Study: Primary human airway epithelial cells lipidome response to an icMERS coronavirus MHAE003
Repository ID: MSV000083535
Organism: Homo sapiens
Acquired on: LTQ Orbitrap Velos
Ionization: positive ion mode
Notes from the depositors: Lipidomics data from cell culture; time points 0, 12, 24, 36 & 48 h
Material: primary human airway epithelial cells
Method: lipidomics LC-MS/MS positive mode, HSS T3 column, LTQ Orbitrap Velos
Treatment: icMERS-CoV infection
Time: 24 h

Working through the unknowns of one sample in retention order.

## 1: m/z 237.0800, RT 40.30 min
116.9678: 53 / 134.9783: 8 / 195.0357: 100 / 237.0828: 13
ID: Likely calcium adduct ion: CaC8H21O3S+. Estimated probability 0.93.

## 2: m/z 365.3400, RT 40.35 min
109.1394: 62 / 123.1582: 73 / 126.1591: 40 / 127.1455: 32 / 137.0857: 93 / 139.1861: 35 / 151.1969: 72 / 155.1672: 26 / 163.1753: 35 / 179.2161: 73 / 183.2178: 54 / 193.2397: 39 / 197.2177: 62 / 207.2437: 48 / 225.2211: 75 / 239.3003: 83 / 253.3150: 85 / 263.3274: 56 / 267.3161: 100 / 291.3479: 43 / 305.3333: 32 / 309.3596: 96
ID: Composition C24H45O2+; not identified further. This scan alone may not settle the call. Some main peaks are unassigned, so the spectrum may be mixed.

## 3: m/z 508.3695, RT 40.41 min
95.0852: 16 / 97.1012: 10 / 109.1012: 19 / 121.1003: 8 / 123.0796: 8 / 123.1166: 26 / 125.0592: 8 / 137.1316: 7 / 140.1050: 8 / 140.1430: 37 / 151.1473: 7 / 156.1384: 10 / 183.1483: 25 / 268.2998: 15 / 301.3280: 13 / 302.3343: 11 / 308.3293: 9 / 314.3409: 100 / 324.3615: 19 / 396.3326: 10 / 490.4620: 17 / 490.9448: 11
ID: By mass alone: 156.1384 C9H18NO+, 151.1473 C11H19+, 140.1430 C9H18N+, 137.1316 C10H17+, 123.1166 C9H15+, 121.1003 C9H13+, 109.1012 C8H13+, 97.1012 C7H13+, 95.0852 C7H11+.

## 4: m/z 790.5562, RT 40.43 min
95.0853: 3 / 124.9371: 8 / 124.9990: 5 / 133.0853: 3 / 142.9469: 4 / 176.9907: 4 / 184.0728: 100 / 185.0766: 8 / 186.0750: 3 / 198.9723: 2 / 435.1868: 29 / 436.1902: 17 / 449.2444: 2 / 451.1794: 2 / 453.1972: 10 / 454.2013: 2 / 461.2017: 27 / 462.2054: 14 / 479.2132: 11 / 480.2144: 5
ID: Ion C42H81NO10P+, likely [M+H]+ of C42H80NO10P; structure open.

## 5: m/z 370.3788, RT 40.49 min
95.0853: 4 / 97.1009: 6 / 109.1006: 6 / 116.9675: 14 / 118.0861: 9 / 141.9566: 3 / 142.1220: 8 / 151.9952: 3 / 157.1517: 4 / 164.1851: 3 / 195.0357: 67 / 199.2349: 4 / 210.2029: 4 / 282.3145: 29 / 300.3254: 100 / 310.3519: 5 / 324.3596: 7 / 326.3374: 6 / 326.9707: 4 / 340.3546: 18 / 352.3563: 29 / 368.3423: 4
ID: By mass alone: 118.0861 C5H12NO2+, 109.1006 C8H13+, 97.1009 C7H13+.

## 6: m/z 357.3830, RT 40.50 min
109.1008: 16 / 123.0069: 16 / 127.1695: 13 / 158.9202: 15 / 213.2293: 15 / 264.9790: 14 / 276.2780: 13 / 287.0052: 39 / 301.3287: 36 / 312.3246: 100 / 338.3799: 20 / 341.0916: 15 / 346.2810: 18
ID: Losses from the precursor: C2H7N to 312.3246. By mass alone: 109.1008 C8H13+.

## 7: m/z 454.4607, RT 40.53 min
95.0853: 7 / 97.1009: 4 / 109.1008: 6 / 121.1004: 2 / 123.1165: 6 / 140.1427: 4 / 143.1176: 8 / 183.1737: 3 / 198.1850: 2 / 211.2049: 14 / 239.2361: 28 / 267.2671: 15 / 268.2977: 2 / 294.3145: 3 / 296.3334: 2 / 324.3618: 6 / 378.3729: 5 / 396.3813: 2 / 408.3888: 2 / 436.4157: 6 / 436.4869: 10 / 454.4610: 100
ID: Best ion formula, uncertain: C29H60NO2+. This scan alone may not settle the call. Estimated probability 0.68.
Peaks:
- 454.4610 C29H60NO2+ precursor
- 396.3813 C25H50NO2+
- 324.3618 C22H46N+
- 294.3145 C20H40N+
- 268.2977 C18H38N+
- 267.2671 C18H35O+
- 239.2361 C16H31O+
- 211.2049 C14H27O+
- 198.1850 C12H24NO+
- 183.1737 C12H23O+
- 140.1427 C9H18N+
- 123.1165 C9H15+
- 121.1004 C9H13+
- 109.1008 C8H13+
- 97.1009 C7H13+
- 95.0853 C7H11+

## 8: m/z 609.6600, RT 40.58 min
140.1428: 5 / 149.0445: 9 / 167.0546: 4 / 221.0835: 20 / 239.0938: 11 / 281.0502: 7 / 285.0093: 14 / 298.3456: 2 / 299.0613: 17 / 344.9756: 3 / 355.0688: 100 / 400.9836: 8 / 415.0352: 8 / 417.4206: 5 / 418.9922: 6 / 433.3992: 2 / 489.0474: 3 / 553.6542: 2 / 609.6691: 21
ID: Likely siloxane background ion. Estimated probability 0.95.

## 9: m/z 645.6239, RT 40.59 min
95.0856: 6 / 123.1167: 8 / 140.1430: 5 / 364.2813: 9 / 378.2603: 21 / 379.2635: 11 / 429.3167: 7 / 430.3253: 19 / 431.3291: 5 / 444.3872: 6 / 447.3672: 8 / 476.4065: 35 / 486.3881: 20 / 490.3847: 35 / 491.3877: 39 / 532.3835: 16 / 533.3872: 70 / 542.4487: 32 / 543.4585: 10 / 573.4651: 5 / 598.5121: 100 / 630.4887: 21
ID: By mass alone: 140.1430 C9H18N+, 123.1167 C9H15+, 95.0856 C7H11+.

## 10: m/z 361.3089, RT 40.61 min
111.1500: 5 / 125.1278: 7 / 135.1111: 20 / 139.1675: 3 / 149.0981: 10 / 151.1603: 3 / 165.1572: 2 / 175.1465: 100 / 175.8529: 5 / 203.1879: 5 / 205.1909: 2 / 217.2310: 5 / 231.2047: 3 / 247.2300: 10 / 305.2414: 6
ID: Best ion formula, uncertain: C24H41O2+. Estimated probability 0.76.
Possible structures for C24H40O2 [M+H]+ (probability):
- 5beta-Cholanic acid, CC(CCC(=O)O)C1CCC2C3CCC4CCCCC4(C)C3CCC12C 0.19
- tert-butyl (5Z,8Z,11Z,14Z)-icosa-5,8,11,14-tetraenoate, CCCCCC=CCC=CCC=CCC=CCCCC(=O)OC(C)(C)C 0.03
- not listed 0.78
Peaks:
- 175.1465 C13H19+

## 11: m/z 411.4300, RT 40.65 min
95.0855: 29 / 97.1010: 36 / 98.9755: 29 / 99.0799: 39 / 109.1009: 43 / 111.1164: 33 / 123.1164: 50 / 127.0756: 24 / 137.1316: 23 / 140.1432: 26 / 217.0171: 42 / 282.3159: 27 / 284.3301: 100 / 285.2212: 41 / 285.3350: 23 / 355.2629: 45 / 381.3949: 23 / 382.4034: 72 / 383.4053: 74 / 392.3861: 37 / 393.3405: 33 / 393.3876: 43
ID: By mass alone: 140.1432 C9H18N+, 137.1316 C10H17+, 127.0756 C7H11O2+, 123.1164 C9H15+, 111.1164 C8H15+, 109.1009 C8H13+, 97.1010 C7H13+, 95.0855 C7H11+.

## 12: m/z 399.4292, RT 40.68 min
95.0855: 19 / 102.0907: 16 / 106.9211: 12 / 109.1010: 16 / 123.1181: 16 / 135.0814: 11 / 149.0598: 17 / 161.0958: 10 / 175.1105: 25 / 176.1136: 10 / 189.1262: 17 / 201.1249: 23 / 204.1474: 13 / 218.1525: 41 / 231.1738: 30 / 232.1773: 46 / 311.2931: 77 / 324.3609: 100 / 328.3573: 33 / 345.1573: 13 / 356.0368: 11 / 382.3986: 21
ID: By mass alone: 109.1010 C8H13+, 95.0855 C7H11+.

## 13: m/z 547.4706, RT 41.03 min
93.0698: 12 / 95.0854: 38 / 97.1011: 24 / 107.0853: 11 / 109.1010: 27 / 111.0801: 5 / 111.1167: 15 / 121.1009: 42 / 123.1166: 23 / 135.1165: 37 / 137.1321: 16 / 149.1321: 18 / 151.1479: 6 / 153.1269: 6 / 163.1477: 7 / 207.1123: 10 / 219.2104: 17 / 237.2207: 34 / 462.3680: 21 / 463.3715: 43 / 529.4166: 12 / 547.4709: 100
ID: Composition C35H63O4+; not identified further. Class: Glycerolipids. Estimated probability 0.97.
Peaks:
- 547.4709 C35H63O4+ precursor
- 462.3680 C29H50O4+•
- 237.2207 C16H29O+
- 219.2104 C16H27+
- 163.1477 C12H19+
- 153.1269 C10H17O+
- 151.1479 C11H19+
- 149.1321 C11H17+
- 137.1321 C10H17+
- 135.1165 C10H15+
- 123.1166 C9H15+
- 121.1009 C9H13+
- 111.1167 C8H15+
- 111.0801 C7H11O+
- 109.1010 C8H13+
- 107.0853 C8H11+
- 97.1011 C7H13+
- 95.0854 C7H11+
- 93.0698 C7H9+

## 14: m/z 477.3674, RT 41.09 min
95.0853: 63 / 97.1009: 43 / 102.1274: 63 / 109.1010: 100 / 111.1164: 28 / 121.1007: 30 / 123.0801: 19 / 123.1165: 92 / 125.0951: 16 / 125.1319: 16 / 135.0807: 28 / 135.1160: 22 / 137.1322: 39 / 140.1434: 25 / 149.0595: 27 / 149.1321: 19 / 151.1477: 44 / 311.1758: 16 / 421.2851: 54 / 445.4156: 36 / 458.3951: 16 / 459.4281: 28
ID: By mass alone: 151.1477 C11H19+, 149.1321 C11H17+, 140.1434 C9H18N+, 137.1322 C10H17+, 135.1160 C10H15+, 135.0807 C9H11O+, 125.1319 C9H17+, 123.1165 C9H15+, 121.1007 C9H13+, 111.1164 C8H15+, 109.1010 C8H13+, 102.1274 C6H16N+, 97.1009 C7H13+, 95.0853 C7H11+. Tentative formulas, best first: C28H49N2O4+ (score 0.29, explains 78%).

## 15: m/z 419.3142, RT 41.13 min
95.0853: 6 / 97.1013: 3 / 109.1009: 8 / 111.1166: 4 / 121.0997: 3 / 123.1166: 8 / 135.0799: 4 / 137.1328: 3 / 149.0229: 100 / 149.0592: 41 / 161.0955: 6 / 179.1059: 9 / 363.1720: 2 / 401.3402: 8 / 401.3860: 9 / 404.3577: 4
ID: Composition C26H43O4+; not identified further. This scan alone may not settle the call. Estimated probability 0.90.
Peaks:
- 179.1059 C11H15O2+
- 161.0955 C11H13O+
- 149.0592 C9H9O2+
- 149.0229 C8H5O3+
- 123.1166 C9H15+
- 109.1009 C8H13+
- 95.0853 C7H11+

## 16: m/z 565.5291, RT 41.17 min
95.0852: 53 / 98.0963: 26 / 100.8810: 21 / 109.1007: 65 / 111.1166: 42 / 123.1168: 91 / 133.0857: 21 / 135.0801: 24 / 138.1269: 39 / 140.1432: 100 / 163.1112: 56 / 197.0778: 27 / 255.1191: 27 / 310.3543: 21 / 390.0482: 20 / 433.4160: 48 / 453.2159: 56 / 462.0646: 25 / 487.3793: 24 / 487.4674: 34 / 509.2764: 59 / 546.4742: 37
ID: Tentative formulas, best first: C35H69N2O3+ (score 0.58, explains 60%). Top candidate: [M+H]+ of C35H68N2O3. Under C35H69N2O3+: main product ions: 433.4160 C28H53N2O+, 163.1112 C11H15O+, 140.1432 C9H18N+, 138.1269 C9H16N+, 135.0801 C9H11O+, 123.1168 C9H15+, 111.1166 C8H15+, 109.1007 C8H13+, 98.0963 C6H12N+, 95.0852 C7H11+.

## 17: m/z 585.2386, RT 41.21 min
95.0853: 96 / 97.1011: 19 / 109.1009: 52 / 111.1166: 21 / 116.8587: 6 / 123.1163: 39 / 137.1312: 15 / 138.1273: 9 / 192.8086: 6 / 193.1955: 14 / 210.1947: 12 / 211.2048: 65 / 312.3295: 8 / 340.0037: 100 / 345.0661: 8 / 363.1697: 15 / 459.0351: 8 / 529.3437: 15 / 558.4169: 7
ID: By mass alone: 138.1273 C9H16N+, 123.1163 C9H15+, 111.1166 C8H15+, 109.1009 C8H13+, 97.1011 C7H13+, 95.0853 C7H11+.

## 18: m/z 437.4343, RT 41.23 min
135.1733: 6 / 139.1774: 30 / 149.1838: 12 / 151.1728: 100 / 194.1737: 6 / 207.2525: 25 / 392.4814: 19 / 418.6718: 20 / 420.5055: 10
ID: Composition C29H57O2+; not identified further. This scan alone may not settle the call. Some main peaks are unassigned, so the spectrum may be mixed.

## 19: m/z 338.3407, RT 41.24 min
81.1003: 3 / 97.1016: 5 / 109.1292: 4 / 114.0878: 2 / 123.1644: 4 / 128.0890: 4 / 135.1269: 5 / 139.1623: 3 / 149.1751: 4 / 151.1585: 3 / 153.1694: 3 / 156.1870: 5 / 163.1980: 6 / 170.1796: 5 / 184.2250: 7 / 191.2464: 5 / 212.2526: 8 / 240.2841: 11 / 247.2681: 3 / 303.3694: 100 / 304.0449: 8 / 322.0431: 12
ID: Composition C22H44NO+; not identified further. This scan alone may not settle the call. Some main peaks are unassigned, so the spectrum may be mixed.

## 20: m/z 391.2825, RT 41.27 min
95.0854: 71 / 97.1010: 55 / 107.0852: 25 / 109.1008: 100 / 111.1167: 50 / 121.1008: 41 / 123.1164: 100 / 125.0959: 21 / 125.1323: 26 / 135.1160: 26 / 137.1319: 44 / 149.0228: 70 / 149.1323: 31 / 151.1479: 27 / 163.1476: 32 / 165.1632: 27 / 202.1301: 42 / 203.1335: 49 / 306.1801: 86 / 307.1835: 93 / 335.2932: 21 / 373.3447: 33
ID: Best ion formula, uncertain: C24H39O4+. Estimated probability 0.83.
Peaks:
- 335.2932 C22H39O2+
- 306.1801 C18H26O4+•
- 165.1632 C12H21+
- 163.1476 C12H19+
- 151.1479 C11H19+
- 149.1323 C11H17+
- 149.0228 C8H5O3+
- 137.1319 C10H17+
- 135.1160 C10H15+
- 125.1323 C9H17+
- 125.0959 C8H13O+
- 123.1164 C9H15+
- 121.1008 C9H13+
- 111.1167 C8H15+
- 109.1008 C8H13+
- 107.0852 C8H11+
- 97.1010 C7H13+
- 95.0854 C7H11+

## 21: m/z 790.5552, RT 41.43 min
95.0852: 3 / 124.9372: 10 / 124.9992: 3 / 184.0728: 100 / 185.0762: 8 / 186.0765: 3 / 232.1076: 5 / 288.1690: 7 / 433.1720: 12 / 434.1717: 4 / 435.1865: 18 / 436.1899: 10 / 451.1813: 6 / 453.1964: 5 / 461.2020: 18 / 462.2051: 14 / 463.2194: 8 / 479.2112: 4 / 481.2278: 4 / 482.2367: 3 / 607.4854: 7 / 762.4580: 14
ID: Ion C42H81NO10P+, likely [M+H]+ of C42H80NO10P; structure open. Class: Glycerophospholipids. Estimated probability 0.83.
Peaks:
- 607.4854 C37H68O4P+
- 232.1076 C10H19NO3P+
- 184.0728 C5H15NO4P+

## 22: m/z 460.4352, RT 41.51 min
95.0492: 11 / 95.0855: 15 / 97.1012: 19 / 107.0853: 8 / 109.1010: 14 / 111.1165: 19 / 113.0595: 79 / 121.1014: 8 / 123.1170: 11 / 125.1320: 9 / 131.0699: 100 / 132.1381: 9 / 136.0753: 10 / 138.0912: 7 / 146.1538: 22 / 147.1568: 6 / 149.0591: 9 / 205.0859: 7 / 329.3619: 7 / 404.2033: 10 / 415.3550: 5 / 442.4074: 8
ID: Tentative formulas, best first: C27H58NO4+ (score 0.57, explains 89%). Under C27H58NO4+: fragment formulas: 131.0699 C6H11O3+, 125.1320 C9H17+, 123.1170 C9H15+, 121.1014 C9H13+, 113.0595 C6H9O2+, 111.1165 C8H15+, 109.1010 C8H13+, 107.0853 C8H11+, 97.1012 C7H13+, 95.0855 C7H11+, 95.0492 C6H7O+.
